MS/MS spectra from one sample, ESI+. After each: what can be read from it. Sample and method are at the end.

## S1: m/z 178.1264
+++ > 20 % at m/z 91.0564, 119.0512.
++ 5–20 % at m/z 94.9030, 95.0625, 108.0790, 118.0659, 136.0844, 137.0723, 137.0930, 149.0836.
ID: Ranked ion formulas (unconfirmed): C8H20NOS+ (score 0.22, explains 37%). RT = 7.2 min

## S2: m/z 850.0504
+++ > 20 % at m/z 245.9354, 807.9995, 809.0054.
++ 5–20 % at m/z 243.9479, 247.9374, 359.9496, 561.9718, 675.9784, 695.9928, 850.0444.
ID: Neutral losses: C3H6 to 807.9995. RT = 8.0 min

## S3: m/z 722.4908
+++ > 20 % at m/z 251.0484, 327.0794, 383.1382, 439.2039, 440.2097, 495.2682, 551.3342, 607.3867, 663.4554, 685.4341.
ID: Tentative composition C37H73NO10P+. This scan alone may not settle the call. RT = 7.2 min

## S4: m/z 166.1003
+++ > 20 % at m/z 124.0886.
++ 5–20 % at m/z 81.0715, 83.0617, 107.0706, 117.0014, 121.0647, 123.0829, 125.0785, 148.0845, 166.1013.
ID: Neutral losses: C2H2O to 124.0886. RT = 7.5 min

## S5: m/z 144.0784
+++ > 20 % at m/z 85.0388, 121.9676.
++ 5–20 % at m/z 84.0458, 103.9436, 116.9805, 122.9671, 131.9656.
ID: Unassigned. RT = 7.2 min

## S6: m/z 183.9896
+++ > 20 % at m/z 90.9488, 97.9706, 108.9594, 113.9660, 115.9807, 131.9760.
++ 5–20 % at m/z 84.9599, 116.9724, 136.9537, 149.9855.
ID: Reads as inorganic or metal-containing ion. (p = 0.80). RT = 10.5 min

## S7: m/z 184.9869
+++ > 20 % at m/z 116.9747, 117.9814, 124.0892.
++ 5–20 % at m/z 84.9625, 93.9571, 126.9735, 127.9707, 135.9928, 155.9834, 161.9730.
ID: Reads as inorganic or metal-containing ion. This scan alone may not settle the call. (p = 0.78). RT = 9.0 min

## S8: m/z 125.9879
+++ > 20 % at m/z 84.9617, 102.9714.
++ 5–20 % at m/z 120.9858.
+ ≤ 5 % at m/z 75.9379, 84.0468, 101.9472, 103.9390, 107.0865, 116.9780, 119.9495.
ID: Likely iron adduct ion: FeC3H6N2+. This scan alone may not settle the call. (p = 0.93). RT = 9.1 min

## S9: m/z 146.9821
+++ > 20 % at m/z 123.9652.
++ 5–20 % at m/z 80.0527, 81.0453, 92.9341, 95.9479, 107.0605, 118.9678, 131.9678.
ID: Reads as inorganic or metal-containing ion. This scan alone may not settle the call. (p = 0.74). RT = 8.7 min

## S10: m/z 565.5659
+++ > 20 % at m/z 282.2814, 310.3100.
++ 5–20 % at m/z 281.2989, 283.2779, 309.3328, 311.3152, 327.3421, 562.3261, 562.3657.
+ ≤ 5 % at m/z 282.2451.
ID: [M+H]+ of C36H72N2O2; probably N-[2-(hexadecanoylamino)ethyl]octadecanamide, CCCCCCCCCCCCCCCCCC(=O)NCCNC(=O)CCCCCCCCCCCCCCC or a near isomer. Class: Fatty Acyls. This scan alone may not settle the call. (p = 0.73). RT = 7.2 min.
Assigned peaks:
282.2451: C17H32NO2+
282.2814: C18H36NO+
310.3100: C20H40NO+
Ranked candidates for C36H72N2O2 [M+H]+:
N-[2-(hexadecanoylamino)ethyl]octadecanamide, CCCCCCCCCCCCCCCCCC(=O)NCCNC(=O)CCCCCCCCCCCCCCC, p=0.73
something else, p=0.27

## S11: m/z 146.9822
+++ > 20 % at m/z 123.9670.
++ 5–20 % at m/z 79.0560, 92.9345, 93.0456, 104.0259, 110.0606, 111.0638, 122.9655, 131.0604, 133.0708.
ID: Reads as inorganic or metal-containing ion. This scan alone may not settle the call. (p = 0.74). RT = 7.6 min

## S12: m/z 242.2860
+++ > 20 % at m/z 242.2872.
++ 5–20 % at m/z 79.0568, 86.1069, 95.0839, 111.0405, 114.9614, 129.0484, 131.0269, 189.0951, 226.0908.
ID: Tentative composition C16H36N+. This scan alone may not settle the call. RT = 7.9 min

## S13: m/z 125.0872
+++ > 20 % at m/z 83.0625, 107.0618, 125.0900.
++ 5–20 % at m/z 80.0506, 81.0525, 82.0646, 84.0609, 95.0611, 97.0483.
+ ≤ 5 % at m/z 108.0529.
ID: Not annotated. RT = 7.9 min

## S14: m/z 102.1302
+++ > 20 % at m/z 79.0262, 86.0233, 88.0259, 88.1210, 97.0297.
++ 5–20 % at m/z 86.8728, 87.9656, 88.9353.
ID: No annotation. RT = 9.2 min

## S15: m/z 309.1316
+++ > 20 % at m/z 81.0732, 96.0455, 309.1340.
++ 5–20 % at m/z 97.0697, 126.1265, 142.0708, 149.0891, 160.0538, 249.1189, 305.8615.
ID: No annotation. RT = 8.1 min

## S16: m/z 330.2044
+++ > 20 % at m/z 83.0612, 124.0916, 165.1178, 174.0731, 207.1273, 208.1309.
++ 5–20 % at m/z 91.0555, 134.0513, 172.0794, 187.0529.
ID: No confident match or formula. RT = 8.6 min

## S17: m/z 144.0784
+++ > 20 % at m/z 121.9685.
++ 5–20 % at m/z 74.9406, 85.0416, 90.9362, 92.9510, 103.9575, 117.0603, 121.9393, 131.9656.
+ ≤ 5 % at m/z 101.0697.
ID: Tentative composition C5H10N3O2+. This scan alone may not settle the call. Some main peaks are unassigned, so the spectrum may be mixed. RT = 8.6 min

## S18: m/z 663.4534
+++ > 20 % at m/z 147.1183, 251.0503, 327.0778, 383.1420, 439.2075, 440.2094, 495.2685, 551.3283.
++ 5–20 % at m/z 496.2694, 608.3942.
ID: [M+H]+ of C42H63O4P; a weak lead is Tris(2,4-di-tert-butylphenyl)phosphate, CC(C)(C)c1ccc(OP(=O)(Oc2ccc(C(C)(C)C)cc2C(C)(C)C)Oc2ccc(C(C)(C)C)cc2C(C)(C)C)c(C(C)(C)C)c1 or something close to it. (p = 0.60). RT = 7.2 min.
Assigned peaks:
147.1183: C11H15+
383.1420: C22H24O4P+
439.2075: C26H32O4P+
495.2685: C30H40O4P+
551.3283: C34H48O4P+
Ranked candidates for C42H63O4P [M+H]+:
Tris(2,4-di-tert-butylphenyl)phosphate, CC(C)(C)c1ccc(OP(=O)(Oc2ccc(C(C)(C)C)cc2C(C)(C)C)Oc2ccc(C(C)(C)C)cc2C(C)(C)C)c(C(C)(C)C)c1, p=0.40
tris[2-(2,4,4-trimethylpentan-2-yl)phenyl] phosphate, CC(C)(C)CC(C)(C)c1ccccc1OP(=O)(Oc1ccccc1C(C)(C)CC(C)(C)C)Oc1ccccc1C(C)(C)CC(C)(C)C, p=0.07
tris(3,4-ditert-butylphenyl) phosphate, CC(C)(C)c1ccc(OP(=O)(Oc2ccc(C(C)(C)C)c(C(C)(C)C)c2)Oc2ccc(C(C)(C)C)c(C(C)(C)C)c2)cc1C(C)(C)C, p=0.05
tris[4-(2-methylheptan-2-yl)phenyl] phosphate, CCCCCC(C)(C)c1ccc(OP(=O)(Oc2ccc(C(C)(C)CCCCC)cc2)Oc2ccc(C(C)(C)CCCCC)cc2)cc1, p=0.05
tris[4-(2,4,4-trimethylpentan-2-yl)phenyl] phosphate, CC(C)(C)CC(C)(C)c1ccc(OP(=O)(Oc2ccc(C(C)(C)CC(C)(C)C)cc2)Oc2ccc(C(C)(C)CC(C)(C)C)cc2)cc1, p=0.04
something else, p=0.39

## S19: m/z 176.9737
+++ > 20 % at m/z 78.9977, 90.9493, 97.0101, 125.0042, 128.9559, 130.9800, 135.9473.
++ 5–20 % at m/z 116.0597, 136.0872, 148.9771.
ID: Reads as inorganic or metal-containing ion. This scan alone may not settle the call. (p = 0.78). RT = 10.1 min

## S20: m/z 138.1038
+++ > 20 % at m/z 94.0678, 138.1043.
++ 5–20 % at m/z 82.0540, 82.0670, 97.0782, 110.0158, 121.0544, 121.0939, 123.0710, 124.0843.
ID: Tentative composition C7H12N3+. This scan alone may not settle the call. RT = 7.8 min

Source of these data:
Organisms in the study include: Mus musculus, Trypanosoma cruzi
Instrument: maXis
Dataset: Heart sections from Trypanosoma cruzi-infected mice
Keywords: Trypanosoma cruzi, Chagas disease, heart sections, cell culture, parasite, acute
